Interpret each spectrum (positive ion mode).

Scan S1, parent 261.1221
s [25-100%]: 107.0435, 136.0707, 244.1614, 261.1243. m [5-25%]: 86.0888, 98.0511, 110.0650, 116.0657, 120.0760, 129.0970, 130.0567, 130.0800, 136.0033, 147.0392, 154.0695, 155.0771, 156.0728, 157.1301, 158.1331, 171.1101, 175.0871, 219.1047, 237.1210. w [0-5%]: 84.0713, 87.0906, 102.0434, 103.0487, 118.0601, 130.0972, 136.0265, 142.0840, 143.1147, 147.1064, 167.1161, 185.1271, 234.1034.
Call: Ion formula probably C14H17N2O3+. A better scan would help confirm this. Much of the strong signal is not assigned to this ion. Retention time: 1.6 min.

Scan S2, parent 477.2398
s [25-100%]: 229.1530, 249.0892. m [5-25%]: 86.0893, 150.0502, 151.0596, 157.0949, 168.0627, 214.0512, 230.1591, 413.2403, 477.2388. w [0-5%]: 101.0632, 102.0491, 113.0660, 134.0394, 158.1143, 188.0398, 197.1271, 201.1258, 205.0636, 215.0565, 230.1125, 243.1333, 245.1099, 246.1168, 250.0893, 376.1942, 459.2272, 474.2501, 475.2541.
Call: C20H37N4O7S+; most likely C20H36N4O7S as [M+H]+. No structure assigned. Likely class: Polypeptides. (p = 0.89). Retention time: 1.6 min.
Structure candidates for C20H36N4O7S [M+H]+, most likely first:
  CCC(C)C(NC(=O)C1CCCN1C(=O)C(CCS(C)=O)NC(=O)C(N)C(C)O)C(=O)O (in silico) 0.08
  CC(C)CC(NC(=O)C1CCCN1C(=O)C(CCS(C)=O)NC(=O)C(N)C(C)O)C(=O)O (in silico) 0.03
  other 0.89
Fragment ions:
  477.2388: C20H37N4O7S+ (precursor)
  246.1168: C11H20NO3S+
  229.1530: C11H21N2O3+
  151.0596: C5H11O5+
  150.0502: C3H8N3O4+

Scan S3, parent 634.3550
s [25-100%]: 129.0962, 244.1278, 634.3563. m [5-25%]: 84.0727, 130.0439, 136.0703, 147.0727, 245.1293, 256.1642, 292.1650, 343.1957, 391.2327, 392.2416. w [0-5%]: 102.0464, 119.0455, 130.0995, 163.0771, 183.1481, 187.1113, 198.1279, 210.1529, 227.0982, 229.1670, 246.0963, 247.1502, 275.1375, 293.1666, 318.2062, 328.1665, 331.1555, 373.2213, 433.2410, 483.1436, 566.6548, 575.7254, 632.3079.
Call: Ion formula probably C30H48N7O8+. A better scan would help confirm this. (p = 0.67). Retention time: 1.7 min.
Fragment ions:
  634.3563: C30H48N7O8+ (precursor)
  343.1957: C15H27N4O5+
  292.1650: C15H22N3O3+
  256.1642: C12H22N3O3+
  244.1278: C10H18N3O4+
  227.0982: C5H15N4O6+
  136.0703: C3H10N3O3+

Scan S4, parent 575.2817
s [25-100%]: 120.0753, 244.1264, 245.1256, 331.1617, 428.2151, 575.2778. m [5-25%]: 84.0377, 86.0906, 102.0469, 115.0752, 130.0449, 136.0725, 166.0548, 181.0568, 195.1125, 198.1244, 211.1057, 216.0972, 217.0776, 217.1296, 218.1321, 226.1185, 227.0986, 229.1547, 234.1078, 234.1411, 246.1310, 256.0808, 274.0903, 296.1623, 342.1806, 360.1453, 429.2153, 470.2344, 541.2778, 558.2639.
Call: [M+H]+ of C27H38N6O8; probably NC(=O)CCC(NC(=O)C1CCCN1C(=O)C1CCCN1C(=O)C(N)Cc1ccccc1)C(=O)NC(CO)C(=O)O or a near isomer. Likely class: Polypeptides. (p = 0.71). Retention time: 1.7 min.
Structure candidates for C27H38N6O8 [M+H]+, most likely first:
  NC(=O)CCC(NC(=O)C1CCCN1C(=O)C1CCCN1C(=O)C(N)Cc1ccccc1)C(=O)NC(CO)C(=O)O 0.71
  other 0.29
Fragment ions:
  575.2778: C27H39N6O8+ (precursor)
  470.2344: C21H34N4O8+•
  360.1453: C19H22NO6+
  342.1806: C19H24N3O3+
  274.0903: C11H16NO7+
  244.1264: C8H16N6O3+•
  234.1078: C8H16N3O5+
  229.1547: C11H21N2O3+
  227.0986: C5H15N4O6+
  226.1185: C10H16N3O3+
  217.1296: C8H17N4O3+
  216.0972: C8H14N3O4+
  195.1125: C10H15N2O2+
  115.0752: C6H11O2+
  102.0469: C8H6+•

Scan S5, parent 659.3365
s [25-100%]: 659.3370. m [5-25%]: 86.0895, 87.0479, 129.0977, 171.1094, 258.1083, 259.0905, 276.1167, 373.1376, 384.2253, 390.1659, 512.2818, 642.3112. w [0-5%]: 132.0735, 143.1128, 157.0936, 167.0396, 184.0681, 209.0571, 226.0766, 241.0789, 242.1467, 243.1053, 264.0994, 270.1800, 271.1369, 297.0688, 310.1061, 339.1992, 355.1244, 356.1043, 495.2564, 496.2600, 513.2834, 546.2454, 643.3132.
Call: C27H47N8O11+; most likely C27H46N8O11 as [M+H]+. No structure assigned. A better scan would help confirm this. (p = 0.87). Retention time: 1.6 min.
Fragment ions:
  659.3370: C27H47N8O11+ (precursor)
  642.3112: C27H44N7O11+ loss of NH3
  546.2454: C25H34N6O8+•
  373.1376: C16H23NO9+•
  270.1800: C13H24N3O3+
  242.1467: C6H20N5O5+

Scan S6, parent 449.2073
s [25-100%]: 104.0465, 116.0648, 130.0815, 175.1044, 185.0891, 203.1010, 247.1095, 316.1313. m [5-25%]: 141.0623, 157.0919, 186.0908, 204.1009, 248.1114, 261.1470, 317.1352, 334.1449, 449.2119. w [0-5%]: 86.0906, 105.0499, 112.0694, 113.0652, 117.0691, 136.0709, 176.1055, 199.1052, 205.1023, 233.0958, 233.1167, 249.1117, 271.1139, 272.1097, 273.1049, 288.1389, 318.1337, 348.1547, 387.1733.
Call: Tentatively CSCCC(NC(=O)C(NC(=O)C(N)C(C)O)C(C)O)C(=O)N1CCCC1C(=O)O or a related isomer (C18H32N4O7S, [M+H]+). Likely class: Carboxylic acids and derivatives. (p = 0.58). Retention time: 1.5 min.
Structure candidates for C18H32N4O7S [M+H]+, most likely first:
  CSCCC(NC(=O)C(NC(=O)C(N)C(C)O)C(C)O)C(=O)N1CCCC1C(=O)O 0.58
  other 0.42
Fragment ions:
  316.1313: C13H22N3O4S+
  261.1470: C16H21O3+
  247.1095: C10H19N2O3S+
  233.1167: C14H17O3+
  204.1009: C12H14NO2+
  203.1010: C8H15N2O4+
  136.0709: C3H10N3O3+

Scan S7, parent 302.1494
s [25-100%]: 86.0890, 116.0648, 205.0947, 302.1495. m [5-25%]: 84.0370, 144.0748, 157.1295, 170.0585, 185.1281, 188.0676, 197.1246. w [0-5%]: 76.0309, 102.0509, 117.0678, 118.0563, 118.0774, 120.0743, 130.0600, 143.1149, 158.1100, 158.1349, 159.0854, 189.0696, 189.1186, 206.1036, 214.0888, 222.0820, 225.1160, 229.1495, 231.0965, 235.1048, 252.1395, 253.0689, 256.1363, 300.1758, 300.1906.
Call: Composition C16H20N3O3+; not identified further. A better scan would help confirm this. Much of the strong signal is not assigned to this ion. Retention time: 1.7 min.

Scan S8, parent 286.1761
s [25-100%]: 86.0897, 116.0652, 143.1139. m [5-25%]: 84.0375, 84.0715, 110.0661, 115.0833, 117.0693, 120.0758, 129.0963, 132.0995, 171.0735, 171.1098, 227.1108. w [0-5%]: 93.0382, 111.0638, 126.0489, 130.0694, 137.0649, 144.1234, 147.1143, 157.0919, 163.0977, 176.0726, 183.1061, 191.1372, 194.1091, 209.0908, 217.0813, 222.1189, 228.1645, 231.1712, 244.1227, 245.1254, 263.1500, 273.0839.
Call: Ion formula probably C13H24N3O4+. Much of the strong signal is not assigned to this ion. Retention time: 1.7 min.

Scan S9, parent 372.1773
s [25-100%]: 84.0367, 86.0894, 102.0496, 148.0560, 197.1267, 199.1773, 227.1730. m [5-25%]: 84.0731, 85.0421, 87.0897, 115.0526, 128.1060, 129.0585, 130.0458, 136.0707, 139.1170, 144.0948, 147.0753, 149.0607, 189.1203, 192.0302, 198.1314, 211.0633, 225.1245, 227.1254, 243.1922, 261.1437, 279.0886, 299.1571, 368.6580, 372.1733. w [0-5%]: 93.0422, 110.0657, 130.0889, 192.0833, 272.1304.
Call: Ion formula probably C16H26N3O7+. Much of the strong signal is not assigned to this ion. Retention time: 1.8 min.

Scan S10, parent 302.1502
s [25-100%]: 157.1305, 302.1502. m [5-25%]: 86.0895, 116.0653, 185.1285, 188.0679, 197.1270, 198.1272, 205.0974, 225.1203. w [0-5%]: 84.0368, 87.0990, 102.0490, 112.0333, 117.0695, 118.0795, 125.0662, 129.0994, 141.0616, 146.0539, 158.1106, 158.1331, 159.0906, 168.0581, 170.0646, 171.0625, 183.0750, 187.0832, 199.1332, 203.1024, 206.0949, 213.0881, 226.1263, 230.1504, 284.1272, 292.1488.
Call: Composition C16H20N3O3+; not identified further. A better scan would help confirm this. Retention time: 1.7 min.

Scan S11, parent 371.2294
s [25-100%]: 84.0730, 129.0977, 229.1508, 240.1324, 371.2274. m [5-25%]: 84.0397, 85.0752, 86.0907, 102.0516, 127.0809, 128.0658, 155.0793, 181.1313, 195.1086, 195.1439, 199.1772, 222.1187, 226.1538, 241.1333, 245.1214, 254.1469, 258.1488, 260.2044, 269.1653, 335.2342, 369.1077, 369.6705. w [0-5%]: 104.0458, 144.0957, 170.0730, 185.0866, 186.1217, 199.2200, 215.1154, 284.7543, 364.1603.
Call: Ion formula probably C17H31N4O5+. A better scan would help confirm this. Retention time: 1.5 min.

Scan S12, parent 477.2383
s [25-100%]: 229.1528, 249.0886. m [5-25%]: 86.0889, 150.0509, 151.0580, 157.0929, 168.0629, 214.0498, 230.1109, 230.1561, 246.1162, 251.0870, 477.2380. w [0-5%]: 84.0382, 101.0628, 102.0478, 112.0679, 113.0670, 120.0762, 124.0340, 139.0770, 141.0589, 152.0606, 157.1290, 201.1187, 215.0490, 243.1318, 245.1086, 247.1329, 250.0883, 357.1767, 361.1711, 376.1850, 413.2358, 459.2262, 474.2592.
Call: C20H37N4O7S+; most likely C20H36N4O7S as [M+H]+. No structure assigned. Likely class: Polypeptides. (p = 0.88). Retention time: 1.6 min.
Structure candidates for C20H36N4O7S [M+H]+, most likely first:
  CCC(C)C(NC(=O)C1CCCN1C(=O)C(CCS(C)=O)NC(=O)C(N)C(C)O)C(=O)O (in silico) 0.08
  CC(C)CC(NC(=O)C1CCCN1C(=O)C(CCS(C)=O)NC(=O)C(N)C(C)O)C(=O)O (in silico) 0.03
  other 0.89
Fragment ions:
  477.2380: C20H37N4O7S+ (precursor)
  376.1850: C19H26N3O5+
  246.1162: C11H20NO3S+
  229.1528: C11H21N2O3+
  151.0580: C9H11S+
  150.0509: C3H8N3O4+

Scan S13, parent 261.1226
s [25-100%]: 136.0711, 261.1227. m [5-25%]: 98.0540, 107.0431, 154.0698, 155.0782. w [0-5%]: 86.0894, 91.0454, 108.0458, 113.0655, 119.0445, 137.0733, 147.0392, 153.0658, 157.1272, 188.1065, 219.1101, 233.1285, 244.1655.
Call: Ion formula probably C14H17N2O3+. A better scan would help confirm this. Retention time: 1.5 min.

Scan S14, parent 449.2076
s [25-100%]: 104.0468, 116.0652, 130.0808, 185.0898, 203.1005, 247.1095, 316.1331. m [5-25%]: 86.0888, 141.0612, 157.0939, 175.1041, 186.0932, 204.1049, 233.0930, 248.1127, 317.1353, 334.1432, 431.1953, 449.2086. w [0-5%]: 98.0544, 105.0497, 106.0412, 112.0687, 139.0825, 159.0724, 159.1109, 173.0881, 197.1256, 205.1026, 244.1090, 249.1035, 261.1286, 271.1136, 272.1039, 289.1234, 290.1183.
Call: Tentatively CSCCC(NC(=O)C(NC(=O)C(N)C(C)O)C(C)O)C(=O)N1CCCC1C(=O)O or a related isomer (C18H32N4O7S, [M+H]+). Likely class: Carboxylic acids and derivatives. (p = 0.58). Retention time: 1.6 min.
Structure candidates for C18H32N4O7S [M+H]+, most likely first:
  CSCCC(NC(=O)C(NC(=O)C(N)C(C)O)C(C)O)C(=O)N1CCCC1C(=O)O 0.58
  other 0.42
Fragment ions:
  449.2086: C18H33N4O7S+ (precursor)
  431.1953: C18H31N4O6S+ loss of H2O
  334.1432: C13H24N3O5S+
  247.1095: C10H19N2O3S+
  203.1005: C8H15N2O4+

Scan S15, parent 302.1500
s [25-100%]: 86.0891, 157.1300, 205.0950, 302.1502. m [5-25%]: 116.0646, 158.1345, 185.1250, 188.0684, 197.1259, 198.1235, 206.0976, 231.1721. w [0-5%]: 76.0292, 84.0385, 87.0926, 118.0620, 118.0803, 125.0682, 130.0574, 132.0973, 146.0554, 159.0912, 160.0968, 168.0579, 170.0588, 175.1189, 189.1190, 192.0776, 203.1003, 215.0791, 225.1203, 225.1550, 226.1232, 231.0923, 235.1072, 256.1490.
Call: Composition C16H20N3O3+; not identified further. A better scan would help confirm this. Much of the strong signal is not assigned to this ion. Retention time: 1.8 min.

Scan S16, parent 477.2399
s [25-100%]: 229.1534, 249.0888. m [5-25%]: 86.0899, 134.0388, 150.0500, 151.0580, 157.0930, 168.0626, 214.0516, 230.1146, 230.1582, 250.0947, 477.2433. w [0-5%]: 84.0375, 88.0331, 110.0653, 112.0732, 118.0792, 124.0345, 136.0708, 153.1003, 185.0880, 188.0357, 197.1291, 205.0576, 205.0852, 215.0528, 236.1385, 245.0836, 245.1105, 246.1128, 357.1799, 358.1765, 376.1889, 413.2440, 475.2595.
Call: C20H37N4O7S+; most likely C20H36N4O7S as [M+H]+. No structure assigned. Likely class: Polypeptides. (p = 0.89). Retention time: 1.6 min.
Structure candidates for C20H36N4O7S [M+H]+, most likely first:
  CCC(C)C(NC(=O)C1CCCN1C(=O)C(CCS(C)=O)NC(=O)C(N)C(C)O)C(=O)O (in silico) 0.08
  CC(C)CC(NC(=O)C1CCCN1C(=O)C(CCS(C)=O)NC(=O)C(N)C(C)O)C(=O)O (in silico) 0.03
  other 0.89
Fragment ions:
  229.1534: C11H21N2O3+
  214.0516: C9H12NO3S+
  151.0580: C9H11S+
  150.0500: C3H8N3O4+
  134.0388: C3H8N3OS+

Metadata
Species named by the depositors: Homo sapiens
MS platform: maXis
Strain: Staphylococcus epidermidis NIHLM008
Medium: tryptic soy broth
Method: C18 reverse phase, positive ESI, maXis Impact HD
Setting: aerobic
Material: culture supernatant
Extract: SPE, 100% methanol elution
Title: HMP cultures full set
